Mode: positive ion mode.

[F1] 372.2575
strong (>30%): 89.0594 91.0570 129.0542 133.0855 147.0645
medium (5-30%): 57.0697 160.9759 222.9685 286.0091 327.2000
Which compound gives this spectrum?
Ion C16H38NO8+, likely [M+NH4]+ of C16H34O8; structure open. This scan alone may not settle the call. Estimated probability 0.90. tR 18.8 min.
Peak formulas, by exact mass: 57.0697 C4H9+ | 89.0594 C4H9O2+ | 129.0542 C6H9O3+ | 133.0855 C6H13O3+ | 147.0645 C6H11O4+ | 327.2000 C14H31O8+ (loss of C2H7N)
Possible structures for C16H34O8 [M+NH4]+ (probability): CCOCCOCCOCCOCCOCCOCCOCCO 15% | CC(C)(C)OOCCOCCOCCOCCOCCOCCO (in silico) 7% | none of these 78%

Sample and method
Source: Archangium primigenium
Instrument: Orbitrap Fusion
Sample metadata: method: Orbitrap Fusion
Dataset: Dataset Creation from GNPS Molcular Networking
